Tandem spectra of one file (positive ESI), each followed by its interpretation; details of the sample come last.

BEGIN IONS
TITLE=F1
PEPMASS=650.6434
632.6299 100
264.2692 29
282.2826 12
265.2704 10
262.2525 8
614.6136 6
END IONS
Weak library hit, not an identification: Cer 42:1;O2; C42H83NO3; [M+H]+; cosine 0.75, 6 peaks. Formula candidates: C42H84NO3+ (score 0.96, explains 49%). The first would be C42H83NO3 as [M+H]+. If C42H84NO3+: assigned ions: 632.6299 C42H82NO2+, 264.2692 C18H34N+, 262.2525 C18H32N+. Retention 504 s.

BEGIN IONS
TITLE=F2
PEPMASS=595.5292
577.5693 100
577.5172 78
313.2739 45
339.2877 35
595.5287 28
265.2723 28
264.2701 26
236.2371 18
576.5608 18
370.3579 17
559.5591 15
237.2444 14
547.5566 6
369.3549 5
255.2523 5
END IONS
Composition C37H71O5+; not identified further. Some main peaks are unassigned, so the spectrum may be mixed. Retention 481 s.

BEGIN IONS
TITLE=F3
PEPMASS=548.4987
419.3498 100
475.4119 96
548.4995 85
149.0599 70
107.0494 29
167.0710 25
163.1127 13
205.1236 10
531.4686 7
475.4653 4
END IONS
Tentatively Irganox 1076, CCCCCCCCCCCCCCCCCCOC(=O)CCc1cc(C(C)(C)C)c(O)c(C(C)(C)C)c1 or a related isomer (C35H62O3, [M+NH4]+). Likely class: Fatty Acyls. Retention 494 s.
Structure candidates for C35H62O3 [M+NH4]+, most likely first: 0.62 Irganox 1076, CCCCCCCCCCCCCCCCCCOC(=O)CCc1cc(C(C)(C)C)c(O)c(C(C)(C)C)c1; 0.03 octadecyl 3-(2,3-ditert-butyl-4-hydroxyphenyl)propanoate, CCCCCCCCCCCCCCCCCCOC(=O)CCc1ccc(O)c(C(C)(C)C)c1C(C)(C)C; 0.35 not listed
Peak formulas, by exact mass: 107.0494 C7H7O+; 149.0599 C9H9O2+; 163.1127 C11H15O+; 167.0710 C9H11O3+; 205.1236 C13H17O2+; 419.3498 C27H47O3+; 475.4119 C31H55O3+ loss of C4H11N; 548.4995 C35H66NO3+ precursor

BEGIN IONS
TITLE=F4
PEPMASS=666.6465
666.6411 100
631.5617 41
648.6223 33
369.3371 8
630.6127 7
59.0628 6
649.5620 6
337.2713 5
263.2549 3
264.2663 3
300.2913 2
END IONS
Likely inorganic or metal-containing ion. Retention 501 s.

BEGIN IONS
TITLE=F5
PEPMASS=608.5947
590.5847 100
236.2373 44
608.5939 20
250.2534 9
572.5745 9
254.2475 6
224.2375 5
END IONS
A weak lead: Cer 39:1;O2, C39H77NO3, [M+H]+. Retention 500 s.
Peak formulas, by exact mass: 224.2375 C15H30N+; 236.2373 C16H30N+; 250.2534 C17H32N+; 254.2475 C16H32NO+; 572.5745 C39H74NO+ loss of 2 H2O; 590.5847 C39H76NO2+ loss of H2O; 608.5939 C39H78NO3+ precursor

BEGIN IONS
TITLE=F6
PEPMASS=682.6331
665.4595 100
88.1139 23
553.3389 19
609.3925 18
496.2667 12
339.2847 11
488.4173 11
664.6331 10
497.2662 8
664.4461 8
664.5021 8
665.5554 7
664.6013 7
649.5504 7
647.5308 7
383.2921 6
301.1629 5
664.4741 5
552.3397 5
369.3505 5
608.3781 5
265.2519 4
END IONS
Best ion formula, uncertain: C42H84NO5+. Retention 487 s.

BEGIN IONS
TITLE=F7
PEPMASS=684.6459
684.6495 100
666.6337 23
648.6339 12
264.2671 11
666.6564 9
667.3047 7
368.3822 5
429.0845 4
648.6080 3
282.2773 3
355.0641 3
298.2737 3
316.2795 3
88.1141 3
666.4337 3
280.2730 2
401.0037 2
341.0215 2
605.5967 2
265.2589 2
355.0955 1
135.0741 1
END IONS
Best ion formula, uncertain: C42H86NO5+. Retention 508 s.

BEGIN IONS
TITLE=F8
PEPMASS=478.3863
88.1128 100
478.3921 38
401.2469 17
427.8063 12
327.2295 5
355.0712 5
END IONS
Best ion formula, uncertain: C29H52NO4+. Likely class: Steroids and steroid derivatives. Retention 477 s.
Peak formulas, by exact mass: 88.1128 C5H14N+; 478.3921 C29H52NO4+ precursor

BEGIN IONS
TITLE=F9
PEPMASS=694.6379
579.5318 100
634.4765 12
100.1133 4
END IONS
Best ion formula, uncertain: C43H84NO5+. Retention 482 s.
Peak formulas, by exact mass: 579.5318 C37H71O4+

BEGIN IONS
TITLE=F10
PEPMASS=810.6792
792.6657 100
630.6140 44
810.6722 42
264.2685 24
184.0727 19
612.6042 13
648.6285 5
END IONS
A weak lead: HexCer 42:2;O2, C48H91NO8, [M+H]+. Retention 478 s.
Peak formulas, by exact mass: 184.0727 C9H12O4+•; 264.2685 C18H34N+; 630.6140 C42H80NO2+; 648.6285 C42H82NO3+; 792.6657 C48H90NO7+ loss of H2O; 810.6722 C48H92NO8+ precursor

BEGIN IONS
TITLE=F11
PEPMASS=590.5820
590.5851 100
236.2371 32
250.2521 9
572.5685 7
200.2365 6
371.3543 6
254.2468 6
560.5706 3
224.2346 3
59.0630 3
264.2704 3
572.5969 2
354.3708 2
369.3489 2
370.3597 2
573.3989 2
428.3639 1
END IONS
Probably Cer 39:1;O2, C39H77NO3, as [M+H-H2O]+. This scan alone may not settle the call. Retention 499 s.
Peak formulas, by exact mass: 200.2365 C13H30N+; 236.2371 C16H30N+; 250.2521 C17H32N+; 254.2468 C16H32NO+; 264.2704 C18H34N+; 354.3708 C23H48NO+; 590.5851 C39H76NO2+ precursor

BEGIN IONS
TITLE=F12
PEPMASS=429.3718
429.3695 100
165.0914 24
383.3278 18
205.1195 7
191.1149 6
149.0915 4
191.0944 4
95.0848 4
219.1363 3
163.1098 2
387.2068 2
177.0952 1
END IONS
Best ion formula, uncertain: C29H49O2+. This scan alone may not settle the call. Retention 509 s.

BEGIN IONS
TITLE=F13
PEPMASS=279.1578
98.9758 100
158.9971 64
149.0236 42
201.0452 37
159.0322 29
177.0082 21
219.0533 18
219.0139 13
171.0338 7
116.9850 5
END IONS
Likely calcium adduct ion: CaC10H27N2O4+. Retention 507 s.

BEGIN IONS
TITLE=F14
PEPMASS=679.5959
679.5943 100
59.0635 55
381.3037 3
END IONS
Best ion formula, uncertain: C41H79N2O5+. This ion alone may not settle the call. Retention 490 s.

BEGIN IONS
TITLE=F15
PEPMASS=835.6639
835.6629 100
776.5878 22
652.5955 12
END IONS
Ion C47H93N2NaO6P+, likely [M+Na]+ of C47H93N2O6P; structure open. Retention 475 s.
Peak formulas, by exact mass: 776.5878 C44H84NNaO6P+ loss of C3H9N; 835.6629 C47H93N2NaO6P+ precursor

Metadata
Species: Homo sapiens
Clinical group: metabolic syndrome
Material: plasma
Time: visit 4
Study: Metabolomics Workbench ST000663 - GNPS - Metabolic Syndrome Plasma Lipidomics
Keywords: Metabolomics Workbench, ST000663, MS analysis
Repository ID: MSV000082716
